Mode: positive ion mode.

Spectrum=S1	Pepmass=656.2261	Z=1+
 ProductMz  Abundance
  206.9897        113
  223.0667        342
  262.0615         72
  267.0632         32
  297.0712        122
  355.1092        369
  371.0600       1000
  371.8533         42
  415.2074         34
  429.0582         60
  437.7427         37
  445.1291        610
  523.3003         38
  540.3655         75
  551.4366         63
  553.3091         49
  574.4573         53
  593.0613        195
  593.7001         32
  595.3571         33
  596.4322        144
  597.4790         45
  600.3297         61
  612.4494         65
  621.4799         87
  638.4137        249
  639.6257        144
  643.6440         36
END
Tentative formulas, best first: C31H39NNaO13+ (score 0.19, explains 50%). Eluted at 29.5 min.

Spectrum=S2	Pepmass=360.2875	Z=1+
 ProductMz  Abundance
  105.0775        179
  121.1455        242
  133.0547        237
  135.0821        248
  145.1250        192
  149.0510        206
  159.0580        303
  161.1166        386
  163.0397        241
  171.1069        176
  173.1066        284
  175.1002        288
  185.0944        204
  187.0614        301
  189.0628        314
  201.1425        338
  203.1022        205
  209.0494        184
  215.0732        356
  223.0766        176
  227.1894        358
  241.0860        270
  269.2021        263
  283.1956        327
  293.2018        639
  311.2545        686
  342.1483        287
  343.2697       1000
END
The ion is C23H38NO2+. A better scan would help confirm this. Much of the strong signal is not assigned to this ion. Eluted at 30.8 min.

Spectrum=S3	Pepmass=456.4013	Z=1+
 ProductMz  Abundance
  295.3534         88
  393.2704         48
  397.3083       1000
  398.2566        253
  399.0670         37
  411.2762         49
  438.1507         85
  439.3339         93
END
The ion is C27H54NO4+. A better scan would help confirm this. Much of the strong signal is not assigned to this ion. Eluted at 30.7 min.

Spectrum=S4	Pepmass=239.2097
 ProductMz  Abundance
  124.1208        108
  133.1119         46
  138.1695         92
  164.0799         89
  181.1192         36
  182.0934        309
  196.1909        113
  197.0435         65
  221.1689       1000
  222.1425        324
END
The ion is C14H27N2O+. A better scan would help confirm this. Much of the strong signal is not assigned to this ion. Eluted at 29.7 min.

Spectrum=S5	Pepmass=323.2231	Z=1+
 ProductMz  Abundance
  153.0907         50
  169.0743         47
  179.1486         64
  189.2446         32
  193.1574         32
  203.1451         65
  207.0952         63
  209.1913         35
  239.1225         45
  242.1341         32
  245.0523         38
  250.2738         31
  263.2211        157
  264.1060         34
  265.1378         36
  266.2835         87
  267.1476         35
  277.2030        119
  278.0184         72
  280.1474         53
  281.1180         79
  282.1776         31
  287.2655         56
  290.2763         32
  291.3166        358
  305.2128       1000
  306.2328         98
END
Neutral losses: H2O to 305.2128. By mass alone: 153.0907 C9H13O2+. Eluted at 30.0 min.

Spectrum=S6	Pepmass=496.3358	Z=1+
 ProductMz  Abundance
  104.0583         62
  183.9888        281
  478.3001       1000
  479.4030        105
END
The ion is C24H51NO7P+. A better scan would help confirm this. Much of the strong signal is not assigned to this ion. Eluted at 30.4 min.

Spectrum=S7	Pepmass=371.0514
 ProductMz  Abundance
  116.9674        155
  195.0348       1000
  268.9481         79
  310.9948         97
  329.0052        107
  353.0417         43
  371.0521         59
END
Likely metal adduct ion. Confidence 0.78. Eluted at 29.2 min.

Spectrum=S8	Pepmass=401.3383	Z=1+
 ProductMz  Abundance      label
   95.0851         75   C7H11+
   97.0644        331   C6H9O+
  109.0644         50   C7H9O+
  109.1007         63   C8H13+
  121.0642         43   C8H9O+
  123.1163         39
  125.0591         58  C7H9O2+
  147.1162         46  C11H15+
  149.0953         74 C10H13O+
  159.1159         50  C12H15+
  161.0953         43 C11H13O+
  163.1109         47 C11H15O+
  175.1108         49 C12H15O+
  177.1264        462 C12H17O+
  203.1418         39
  207.2096         88  C15H27+
  215.1420         61 C15H19O+
  217.1574         49 C15H21O+
  229.1572         70 C16H21O+
  253.1938         48
  257.1886         89 C18H25O+
  259.2407         42  C19H31+
  271.2042        100 C19H27O+
  287.2715         66  C21H35+
  325.2871         50 C24H37+ (C3H8O2 lost)
  365.3183        216 C27H41+ (2 H2O lost)
  383.3291       1000 C27H43O+ (H2O lost)
  401.3398        755 precursor
END
Likely 7-alpha-hydroxy-4-cholesten-3-one, CC(C)CCCC(C)C1CCC2C3C(O)CC4=CC(=O)CCC4(C)C3CCC12C or a close isomer (C27H44O2, [M+H]+). Likely class: Steroids and steroid derivatives. Confidence 0.78. Eluted at 30.0 min.
Candidates for C27H44O2 [M+H]+, with the chance of each: 0.47 7-alpha-hydroxy-4-cholesten-3-one, CC(C)CCCC(C)C1CCC2C3C(O)CC4=CC(=O)CCC4(C)C3CCC12C; 0.07 CC(C)CCCC(C)C1CC(O)C2C3CC=C4CC(=O)CCC4(C)C3CCC12C; 0.05 CC(C)CCCC(C)C1CCC2C3CCC4=CC(=O)CCC4(C)C3C(O)CC12C; 0.05 CC(C)CCCC(C)C1CCC2C3CC(O)C4=CC(=O)CCC4(C)C3CCC12C; 0.04 alfacalcidol, C=C1C(=CC=C2CCCC3(C)C2CCC3C(C)CCCC(C)C)CC(O)CC1O; 0.32 none of these

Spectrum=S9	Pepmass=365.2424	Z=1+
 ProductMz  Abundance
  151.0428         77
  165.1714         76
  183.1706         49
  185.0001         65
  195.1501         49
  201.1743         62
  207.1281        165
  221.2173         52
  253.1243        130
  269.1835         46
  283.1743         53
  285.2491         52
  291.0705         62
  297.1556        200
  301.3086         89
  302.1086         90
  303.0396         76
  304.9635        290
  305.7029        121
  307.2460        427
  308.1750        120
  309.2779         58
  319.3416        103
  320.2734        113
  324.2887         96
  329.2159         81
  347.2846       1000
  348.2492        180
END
Best ion formula, uncertain: C23H34NaO2+. This ion alone may not settle the call. Much of the strong signal is not assigned to this ion. Eluted at 29.9 min.

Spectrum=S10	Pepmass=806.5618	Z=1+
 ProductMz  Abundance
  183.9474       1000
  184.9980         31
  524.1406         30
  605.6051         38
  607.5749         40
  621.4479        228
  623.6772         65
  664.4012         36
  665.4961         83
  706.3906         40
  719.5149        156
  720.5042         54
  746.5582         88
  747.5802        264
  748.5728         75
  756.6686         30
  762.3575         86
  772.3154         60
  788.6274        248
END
Best ion formula, uncertain: C46H81NO8P+. A better scan would help confirm this. Much of the strong signal is not assigned to this ion. Eluted at 28.4 min.

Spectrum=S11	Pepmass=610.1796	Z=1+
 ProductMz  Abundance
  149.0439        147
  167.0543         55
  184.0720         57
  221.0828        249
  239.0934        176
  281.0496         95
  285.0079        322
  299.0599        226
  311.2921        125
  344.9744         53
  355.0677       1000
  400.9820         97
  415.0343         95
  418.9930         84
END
Likely siloxane background ion. Confidence 0.95. Eluted at 28.8 min.

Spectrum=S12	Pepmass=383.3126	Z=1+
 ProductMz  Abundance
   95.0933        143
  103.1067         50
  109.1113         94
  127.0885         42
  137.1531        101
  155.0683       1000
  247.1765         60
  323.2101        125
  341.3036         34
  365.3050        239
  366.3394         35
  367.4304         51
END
The ion is C23H43O4+. A better scan would help confirm this. Much of the strong signal is not assigned to this ion. Eluted at 29.3 min.

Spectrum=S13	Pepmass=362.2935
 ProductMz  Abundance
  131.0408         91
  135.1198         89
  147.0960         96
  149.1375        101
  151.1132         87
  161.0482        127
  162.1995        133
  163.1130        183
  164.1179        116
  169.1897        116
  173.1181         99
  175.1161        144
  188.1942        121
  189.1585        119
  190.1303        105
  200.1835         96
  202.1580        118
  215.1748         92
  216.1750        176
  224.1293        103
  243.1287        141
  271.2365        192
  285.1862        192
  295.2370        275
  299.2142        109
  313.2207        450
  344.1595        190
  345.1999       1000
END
No annotation. Eluted at 29.9 min.

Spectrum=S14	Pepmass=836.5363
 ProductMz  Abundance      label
  184.0720       1000 C5H15NO4P+
  207.9967        111
  651.5307        166
  653.6027        104
  777.5948        115
END
Ion C46H79NO10P+, likely [M+H]+ of C46H78NO10P; structure open. Likely class: Glycerophospholipids. Confidence 0.84. Eluted at 30.9 min.

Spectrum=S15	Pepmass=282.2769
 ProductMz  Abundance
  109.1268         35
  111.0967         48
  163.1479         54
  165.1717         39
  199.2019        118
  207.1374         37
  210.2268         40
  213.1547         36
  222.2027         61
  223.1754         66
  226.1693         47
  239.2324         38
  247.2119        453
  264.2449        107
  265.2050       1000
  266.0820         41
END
Best ion formula, uncertain: C18H36NO+. Much of the strong signal is not assigned to this ion. Eluted at 28.5 min.

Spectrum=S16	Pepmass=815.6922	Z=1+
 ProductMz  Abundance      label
  184.0121       1000
  185.1058         33
  629.7395         68
  630.5919        381 C38H81NO3P+
  673.7283         44 C46H93N2+
  674.4940         38
  755.5826         42
  756.5544        100
  757.6105        117
  773.3601         33
  797.6533        432
  798.6569        124
  799.6794         41
END
Best ion formula, uncertain: C47H96N2O6P+. Confidence 0.58. Eluted at 30.4 min.

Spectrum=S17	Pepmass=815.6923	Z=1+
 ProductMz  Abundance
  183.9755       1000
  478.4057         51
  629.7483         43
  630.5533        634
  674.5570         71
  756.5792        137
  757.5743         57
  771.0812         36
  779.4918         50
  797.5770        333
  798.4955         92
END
Best ion formula, uncertain: C47H96N2O6P+. Eluted at 29.4 min.

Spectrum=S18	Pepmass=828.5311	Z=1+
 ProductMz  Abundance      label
  183.9795         34
  625.6288        134
  643.5322       1000
  644.3588         50
  769.4890         72
  810.4971        158 C44H75O11P+•
END
Probably PS 38:4;O, C44H78NO11P, as [M+H]+. Confidence 0.71. Eluted at 30.1 min.

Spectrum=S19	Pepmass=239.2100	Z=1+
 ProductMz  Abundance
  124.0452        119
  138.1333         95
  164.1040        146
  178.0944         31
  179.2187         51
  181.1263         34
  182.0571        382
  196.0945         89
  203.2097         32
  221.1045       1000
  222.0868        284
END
The ion is C14H27N2O+. A better scan would help confirm this. Much of the strong signal is not assigned to this ion. Eluted at 28.6 min.

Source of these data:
Source: Mus musculus
This injection: material: lung; strain: C57BL/6J; method: LC-MS/MS lipidomics, HSS T3 column, Velos Orbitrap, positive mode
Project: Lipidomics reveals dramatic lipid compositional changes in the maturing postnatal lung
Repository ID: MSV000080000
